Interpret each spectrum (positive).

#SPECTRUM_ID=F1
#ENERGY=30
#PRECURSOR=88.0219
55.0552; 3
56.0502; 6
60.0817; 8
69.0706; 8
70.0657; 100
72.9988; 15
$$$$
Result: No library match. No formula scored well. Observed at 15.2 min.

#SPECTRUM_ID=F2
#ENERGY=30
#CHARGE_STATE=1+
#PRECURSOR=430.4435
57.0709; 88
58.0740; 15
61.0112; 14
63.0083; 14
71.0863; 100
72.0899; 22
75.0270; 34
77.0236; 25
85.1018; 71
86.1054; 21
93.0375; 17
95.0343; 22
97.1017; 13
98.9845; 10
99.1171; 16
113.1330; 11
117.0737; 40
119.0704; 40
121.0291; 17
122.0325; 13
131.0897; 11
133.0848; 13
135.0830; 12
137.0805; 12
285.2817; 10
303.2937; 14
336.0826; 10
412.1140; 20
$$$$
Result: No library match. No formula scored well. Small ions: 119.0704 C5H11O3+, 113.1330 C8H17+, 99.1171 C7H15+, 97.1017 C7H13+, 85.1018 C6H13+, 77.0236 C2H5O3+, 71.0863 C5H11+. Observed at 15.2 min.

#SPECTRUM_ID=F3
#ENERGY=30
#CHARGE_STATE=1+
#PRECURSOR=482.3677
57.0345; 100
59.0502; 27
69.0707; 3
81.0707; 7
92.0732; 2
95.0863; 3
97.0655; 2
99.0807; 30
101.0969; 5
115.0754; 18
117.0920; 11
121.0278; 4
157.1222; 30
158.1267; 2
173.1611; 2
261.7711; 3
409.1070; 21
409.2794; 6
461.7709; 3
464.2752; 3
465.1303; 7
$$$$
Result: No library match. No formula scored well. Small ions: 115.0754 C6H11O2+, 99.0807 C6H11O+. Observed at 15.3 min.

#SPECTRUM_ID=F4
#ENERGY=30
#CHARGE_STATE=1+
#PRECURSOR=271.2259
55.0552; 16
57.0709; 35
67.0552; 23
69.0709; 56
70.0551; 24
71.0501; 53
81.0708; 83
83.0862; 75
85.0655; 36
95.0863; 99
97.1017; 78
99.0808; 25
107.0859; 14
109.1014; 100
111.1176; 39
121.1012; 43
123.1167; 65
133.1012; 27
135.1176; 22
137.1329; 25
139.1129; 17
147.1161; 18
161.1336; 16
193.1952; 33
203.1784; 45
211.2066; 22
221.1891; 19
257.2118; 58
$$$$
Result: C16H31O3+; most likely C16H30O3 as [M+H]+. No structure assigned. (p = 0.78). Observed at 15.4 min.
Peak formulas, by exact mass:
- 257.2118 C15H29O3+
- 211.2066 C14H27O+
- 193.1952 C14H25+
- 139.1129 C9H15O+
- 137.1329 C10H17+
- 135.1176 C10H15+
- 133.1012 C10H13+
- 123.1167 C9H15+
- 121.1012 C9H13+
- 111.1176 C8H15+
- 109.1014 C8H13+
- 107.0859 C8H11+
- 99.0808 C6H11O+
- 97.1017 C7H13+
- 95.0863 C7H11+
- 85.0655 C5H9O+
- 83.0862 C6H11+
- 81.0708 C6H9+
- 71.0501 C4H7O+
- 69.0709 C5H9+
- 67.0552 C5H7+
- 57.0709 C4H9+
- 55.0552 C4H7+

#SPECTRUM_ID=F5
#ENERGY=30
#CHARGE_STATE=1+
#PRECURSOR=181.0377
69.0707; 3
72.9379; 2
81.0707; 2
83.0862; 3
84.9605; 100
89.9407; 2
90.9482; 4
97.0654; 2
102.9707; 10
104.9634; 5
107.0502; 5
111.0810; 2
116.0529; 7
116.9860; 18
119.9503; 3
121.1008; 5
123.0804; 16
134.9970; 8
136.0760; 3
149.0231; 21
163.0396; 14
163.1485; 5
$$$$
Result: Reads as metal adduct ion. (p = 0.58). Observed at 15.5 min.

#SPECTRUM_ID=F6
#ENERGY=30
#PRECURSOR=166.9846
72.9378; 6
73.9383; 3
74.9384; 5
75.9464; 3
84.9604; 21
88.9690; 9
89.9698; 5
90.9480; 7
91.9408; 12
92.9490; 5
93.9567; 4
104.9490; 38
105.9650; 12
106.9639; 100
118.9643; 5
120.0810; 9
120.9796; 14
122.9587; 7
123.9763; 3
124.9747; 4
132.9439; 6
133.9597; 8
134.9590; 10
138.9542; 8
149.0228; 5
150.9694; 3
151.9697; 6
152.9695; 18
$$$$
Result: Reads as inorganic or metal-containing ion. (p = 0.80). Observed at 15.5 min.

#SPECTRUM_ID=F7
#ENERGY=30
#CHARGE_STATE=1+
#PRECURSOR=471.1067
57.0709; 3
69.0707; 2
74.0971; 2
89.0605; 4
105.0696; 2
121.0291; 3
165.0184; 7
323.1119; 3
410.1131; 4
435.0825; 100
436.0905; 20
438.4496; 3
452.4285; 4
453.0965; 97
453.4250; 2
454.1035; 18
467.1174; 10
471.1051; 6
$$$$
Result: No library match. No formula scored well. Observed at 15.5 min.

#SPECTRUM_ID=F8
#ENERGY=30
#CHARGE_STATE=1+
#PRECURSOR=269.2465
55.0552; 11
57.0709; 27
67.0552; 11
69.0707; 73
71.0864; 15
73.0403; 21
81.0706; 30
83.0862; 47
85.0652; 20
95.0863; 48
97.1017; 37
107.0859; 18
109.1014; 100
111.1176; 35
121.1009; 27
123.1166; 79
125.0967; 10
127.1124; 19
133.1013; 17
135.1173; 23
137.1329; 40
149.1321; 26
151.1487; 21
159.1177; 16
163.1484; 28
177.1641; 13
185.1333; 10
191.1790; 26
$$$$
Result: C17H33O2+; most likely C17H32O2 as [M+H]+. No structure assigned. (p = 0.85). Observed at 15.7 min.
Structure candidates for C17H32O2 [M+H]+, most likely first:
- CC(O)CC1C(C)(O)CCC2C(C)(C)CCCC21C 0.16
- something else 0.84
Peak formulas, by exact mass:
- 151.1487 C11H19+
- 137.1329 C10H17+
- 135.1173 C10H15+
- 133.1013 C10H13+
- 127.1124 C8H15O+
- 125.0967 C8H13O+
- 123.1166 C9H15+
- 121.1009 C9H13+
- 111.1176 C8H15+
- 109.1014 C8H13+
- 107.0859 C8H11+
- 97.1017 C7H13+
- 95.0863 C7H11+
- 85.0652 C5H9O+
- 83.0862 C6H11+
- 81.0706 C6H9+
- 71.0864 C5H11+
- 69.0707 C5H9+
- 67.0552 C5H7+
- 57.0709 C4H9+
- 55.0552 C4H7+

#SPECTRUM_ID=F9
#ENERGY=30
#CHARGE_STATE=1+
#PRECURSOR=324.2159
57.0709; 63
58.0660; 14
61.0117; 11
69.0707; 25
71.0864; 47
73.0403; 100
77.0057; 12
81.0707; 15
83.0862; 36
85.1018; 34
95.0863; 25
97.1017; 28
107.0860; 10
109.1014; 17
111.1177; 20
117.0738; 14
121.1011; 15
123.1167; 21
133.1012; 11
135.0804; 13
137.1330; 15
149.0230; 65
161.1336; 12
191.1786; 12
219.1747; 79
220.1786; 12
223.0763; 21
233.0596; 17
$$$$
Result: Best ion formula, uncertain: C18H30NO4+. (p = 0.56). Observed at 15.8 min.
Peak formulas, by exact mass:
- 219.1747 C15H23O+
- 161.1336 C12H17+
- 149.0230 C8H5O3+
- 137.1330 C10H17+
- 135.0804 C9H11O+
- 133.1012 C10H13+
- 123.1167 C9H15+
- 121.1011 C9H13+
- 111.1177 C8H15+
- 109.1014 C8H13+
- 107.0860 C8H11+
- 97.1017 C7H13+
- 95.0863 C7H11+
- 85.1018 C6H13+
- 83.0862 C6H11+
- 81.0707 C6H9+
- 71.0864 C5H11+
- 69.0707 C5H9+
- 57.0709 C4H9+

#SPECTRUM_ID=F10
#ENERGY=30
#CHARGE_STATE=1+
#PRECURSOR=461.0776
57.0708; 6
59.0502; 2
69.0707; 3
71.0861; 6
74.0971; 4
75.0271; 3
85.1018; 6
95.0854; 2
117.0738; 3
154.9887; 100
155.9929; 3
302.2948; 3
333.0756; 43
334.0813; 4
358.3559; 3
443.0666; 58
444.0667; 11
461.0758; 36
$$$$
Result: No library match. No formula scored well. Small ions: 85.1018 C6H13+, 71.0861 C5H11+. Observed at 15.8 min.

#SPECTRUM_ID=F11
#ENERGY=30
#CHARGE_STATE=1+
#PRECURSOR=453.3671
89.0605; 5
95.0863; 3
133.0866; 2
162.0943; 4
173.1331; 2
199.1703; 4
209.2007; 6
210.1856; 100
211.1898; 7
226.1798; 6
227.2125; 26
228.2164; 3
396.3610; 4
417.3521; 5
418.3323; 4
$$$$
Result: Best ion formula, uncertain: C26H49N2O4+. (p = 0.85). Observed at 15.8 min.
Peak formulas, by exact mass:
- 418.3323 C26H44NO3+
- 227.2125 C13H27N2O+
- 210.1856 C13H24NO+

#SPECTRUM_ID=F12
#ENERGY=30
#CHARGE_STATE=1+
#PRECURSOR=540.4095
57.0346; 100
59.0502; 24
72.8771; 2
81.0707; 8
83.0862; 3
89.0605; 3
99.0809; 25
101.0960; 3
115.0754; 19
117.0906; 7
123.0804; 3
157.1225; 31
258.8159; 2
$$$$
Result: C27H58NO9+; most likely C27H54O9 as [M+NH4]+. No structure assigned. Likely class: Organooxygen compounds. (p = 0.89). Observed at 15.9 min.
Structure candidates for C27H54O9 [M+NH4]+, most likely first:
- C=CCOCC(C)OCC(C)OCC(C)OCC(C)OCC(C)OCC(C)OCC(C)OCC(C)O (in silico) 0.19
- C=CCOC(C)COC(C)COC(C)COC(C)COC(C)COC(C)COC(C)COC(C)CO (in silico) 0.03
- something else 0.78
Peak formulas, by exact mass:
- 157.1225 C9H17O2+
- 117.0906 C6H13O2+
- 115.0754 C6H11O2+
- 99.0809 C6H11O+
- 81.0707 C6H9+
- 59.0502 C3H7O+
- 57.0346 C3H5O+

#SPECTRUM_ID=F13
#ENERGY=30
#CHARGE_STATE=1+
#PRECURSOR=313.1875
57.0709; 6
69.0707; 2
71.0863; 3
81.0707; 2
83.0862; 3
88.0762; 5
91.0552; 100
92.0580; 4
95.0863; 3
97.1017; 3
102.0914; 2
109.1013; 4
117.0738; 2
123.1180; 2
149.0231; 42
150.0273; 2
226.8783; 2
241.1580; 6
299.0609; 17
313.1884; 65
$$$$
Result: Best ion formula, uncertain: C14H25N4O4+. The call may need more than this one scan. (p = 0.63). Observed at 15.9 min.
Peak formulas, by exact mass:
- 313.1884 C14H25N4O4+ (precursor)
- 149.0231 C8H5O3+
- 91.0552 C7H7+
- 88.0762 C4H10NO+
- 57.0709 C4H9+

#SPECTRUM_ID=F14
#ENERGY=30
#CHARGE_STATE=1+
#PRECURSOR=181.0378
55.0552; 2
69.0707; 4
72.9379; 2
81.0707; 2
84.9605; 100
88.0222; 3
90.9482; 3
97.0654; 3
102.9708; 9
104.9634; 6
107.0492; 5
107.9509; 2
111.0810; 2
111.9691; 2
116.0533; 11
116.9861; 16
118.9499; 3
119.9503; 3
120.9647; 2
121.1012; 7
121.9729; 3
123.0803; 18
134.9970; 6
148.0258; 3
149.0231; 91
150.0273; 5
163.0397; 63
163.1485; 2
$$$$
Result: Reads as calcium adduct ion (CaC4H13O5+). (p = 0.87). Observed at 15.9 min.

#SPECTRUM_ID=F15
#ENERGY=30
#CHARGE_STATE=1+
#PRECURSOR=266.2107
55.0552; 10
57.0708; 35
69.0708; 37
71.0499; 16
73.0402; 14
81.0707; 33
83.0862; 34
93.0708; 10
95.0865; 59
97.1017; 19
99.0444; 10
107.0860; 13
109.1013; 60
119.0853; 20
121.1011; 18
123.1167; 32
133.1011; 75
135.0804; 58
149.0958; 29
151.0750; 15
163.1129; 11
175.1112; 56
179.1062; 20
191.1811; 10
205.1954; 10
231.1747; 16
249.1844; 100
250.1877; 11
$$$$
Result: C16H28NO2+; most likely C16H24O2 as [M+NH4]+. No structure assigned. (p = 0.91). Observed at 15.9 min.
Peak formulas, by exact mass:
- 231.1747 C16H23O+
- 205.1954 C15H25+
- 163.1129 C11H15O+
- 151.0750 C9H11O2+
- 149.0958 C10H13O+
- 135.0804 C9H11O+
- 133.1011 C10H13+
- 123.1167 C9H15+
- 121.1011 C9H13+
- 119.0853 C9H11+
- 109.1013 C8H13+
- 107.0860 C8H11+
- 99.0444 C5H7O2+
- 97.1017 C7H13+
- 95.0865 C7H11+
- 93.0708 C7H9+
- 83.0862 C6H11+
- 81.0707 C6H9+
- 71.0499 C4H7O+
- 69.0708 C5H9+
- 57.0708 C4H9+
- 55.0552 C4H7+

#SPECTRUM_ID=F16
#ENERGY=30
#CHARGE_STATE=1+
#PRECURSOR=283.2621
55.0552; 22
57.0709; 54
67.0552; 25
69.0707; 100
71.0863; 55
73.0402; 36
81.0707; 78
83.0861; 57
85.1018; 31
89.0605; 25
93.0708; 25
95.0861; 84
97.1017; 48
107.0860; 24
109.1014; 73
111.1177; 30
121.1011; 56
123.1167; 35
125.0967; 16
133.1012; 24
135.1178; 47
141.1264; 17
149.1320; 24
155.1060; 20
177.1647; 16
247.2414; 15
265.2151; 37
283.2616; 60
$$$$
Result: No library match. No formula scored well. Small ions: 125.0967 C8H13O+, 111.1177 C8H15+, 109.1014 C8H13+, 97.1017 C7H13+, 95.0861 C7H11+, 89.0605 C4H9O2+, 85.1018 C6H13+, 83.0861 C6H11+, 81.0707 C6H9+, 73.0402 C2H5N2O+. Often a marker: 89.0605 (polyethylene glycol unit); isomers are possible. Observed at 15.9 min.

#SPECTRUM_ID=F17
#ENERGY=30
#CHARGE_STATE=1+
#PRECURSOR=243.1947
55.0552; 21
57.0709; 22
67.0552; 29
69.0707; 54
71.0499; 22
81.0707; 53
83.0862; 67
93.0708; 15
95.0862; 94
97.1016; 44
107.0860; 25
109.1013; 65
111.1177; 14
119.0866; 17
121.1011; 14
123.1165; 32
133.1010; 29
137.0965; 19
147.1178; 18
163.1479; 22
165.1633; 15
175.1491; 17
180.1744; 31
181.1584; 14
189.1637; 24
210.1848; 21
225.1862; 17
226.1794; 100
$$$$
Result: C14H27O3+; most likely C14H26O3 as [M+H]+. No structure assigned. (p = 0.87). Observed at 15.9 min.
Peak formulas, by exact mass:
- 225.1862 C14H25O2+
- 189.1637 C14H21+
- 181.1584 C12H21O+
- 175.1491 C13H19+
- 163.1479 C12H19+
- 147.1178 C11H15+
- 133.1010 C10H13+
- 123.1165 C9H15+
- 121.1011 C9H13+
- 119.0866 C9H11+
- 111.1177 C8H15+
- 109.1013 C8H13+
- 107.0860 C8H11+
- 97.1016 C7H13+
- 95.0862 C7H11+
- 93.0708 C7H9+
- 83.0862 C6H11+
- 81.0707 C6H9+
- 71.0499 C4H7O+
- 69.0707 C5H9+
- 67.0552 C5H7+
- 57.0709 C4H9+
- 55.0552 C4H7+

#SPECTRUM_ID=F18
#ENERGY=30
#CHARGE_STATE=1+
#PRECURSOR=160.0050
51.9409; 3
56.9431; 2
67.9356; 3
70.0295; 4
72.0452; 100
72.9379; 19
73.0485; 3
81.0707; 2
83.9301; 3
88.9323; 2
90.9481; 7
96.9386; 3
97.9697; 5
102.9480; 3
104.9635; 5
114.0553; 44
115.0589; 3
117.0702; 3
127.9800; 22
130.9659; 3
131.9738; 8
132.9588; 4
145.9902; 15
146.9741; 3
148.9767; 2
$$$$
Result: Reads as inorganic or metal-containing ion. (p = 0.80). Observed at 16.0 min.

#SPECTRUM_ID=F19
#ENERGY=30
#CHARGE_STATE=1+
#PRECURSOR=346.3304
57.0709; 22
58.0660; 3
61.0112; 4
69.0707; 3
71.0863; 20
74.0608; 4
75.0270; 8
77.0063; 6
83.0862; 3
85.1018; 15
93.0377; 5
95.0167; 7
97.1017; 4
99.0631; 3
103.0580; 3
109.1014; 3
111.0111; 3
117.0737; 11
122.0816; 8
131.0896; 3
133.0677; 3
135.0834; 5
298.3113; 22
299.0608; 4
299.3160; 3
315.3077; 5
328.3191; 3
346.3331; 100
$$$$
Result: Best ion formula, uncertain: C20H44NO3+. The call may need more than this one scan. (p = 0.68). Observed at 16.1 min.
Peak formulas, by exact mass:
- 346.3331 C20H44NO3+ (precursor)
- 298.3113 C19H40NO+
- 109.1014 C8H13+
- 97.1017 C7H13+
- 85.1018 C6H13+
- 83.0862 C6H11+
- 71.0863 C5H11+
- 69.0707 C5H9+
- 57.0709 C4H9+

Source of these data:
Sample origin: Homo sapiens
Mass spectrometer: Agilent 6545 QTOF
Preparation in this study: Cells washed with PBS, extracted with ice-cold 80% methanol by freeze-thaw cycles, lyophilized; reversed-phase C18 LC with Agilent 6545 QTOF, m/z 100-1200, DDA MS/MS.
Genotype: KDM2B knockdown (shKDM2B)
Material: breast cancer cells
Strain: MDA-MB-231
Extract: 80% methanol
Sample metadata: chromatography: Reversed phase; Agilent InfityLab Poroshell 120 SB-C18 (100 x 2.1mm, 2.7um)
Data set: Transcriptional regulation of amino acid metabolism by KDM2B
